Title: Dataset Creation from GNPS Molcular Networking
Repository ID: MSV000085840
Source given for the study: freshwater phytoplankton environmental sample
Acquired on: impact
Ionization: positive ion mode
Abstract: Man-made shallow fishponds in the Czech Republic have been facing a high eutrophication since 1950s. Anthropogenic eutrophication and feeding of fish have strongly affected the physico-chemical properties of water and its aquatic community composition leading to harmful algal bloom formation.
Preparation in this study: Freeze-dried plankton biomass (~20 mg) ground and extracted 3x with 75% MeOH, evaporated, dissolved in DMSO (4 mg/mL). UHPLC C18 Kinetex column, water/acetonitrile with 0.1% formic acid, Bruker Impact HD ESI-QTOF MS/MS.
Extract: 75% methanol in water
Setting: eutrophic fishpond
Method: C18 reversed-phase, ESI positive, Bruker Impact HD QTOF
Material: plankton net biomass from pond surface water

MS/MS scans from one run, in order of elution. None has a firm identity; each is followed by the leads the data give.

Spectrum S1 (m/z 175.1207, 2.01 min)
116.071 100 C5H10NO2+
130.097 75 C5H12N3O+
175.118 29 C6H15N4O2+ precursor
112.087 18 C5H10N3+
158.092 16 C6H12N3O2+
117.074 6
131.101 5
98.060 4 C5H8NO+
97.076 3
114.103 3
115.086 3
141.065 2
Call: Likely Arginine, NC(N)=NCCCC(N)C(=O)O (C6H14N4O2, [M+H]+). Likely class: Carboxylic acids and derivatives.
Ranked candidates for C6H14N4O2 [M+H]+: Arginine, NC(N)=NCCCC(N)C(=O)O (0.90); not listed (0.10)

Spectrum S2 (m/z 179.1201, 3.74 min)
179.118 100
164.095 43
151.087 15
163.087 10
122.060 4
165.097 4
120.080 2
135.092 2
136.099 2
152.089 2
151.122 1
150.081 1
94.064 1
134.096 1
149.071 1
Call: By mass alone: 122.060 C7H8NO+.

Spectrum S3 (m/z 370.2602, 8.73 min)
370.260 100 C20H36NO5+ precursor
172.134 32 C9H18NO2+
154.123 11 C9H16NO+
214.145 8 C11H20NO3+
202.145 7 C10H20NO3+
132.066 7 C5H10NO3+
312.217 5 C17H30NO4+
Call: Tentative composition C20H36NO5+.
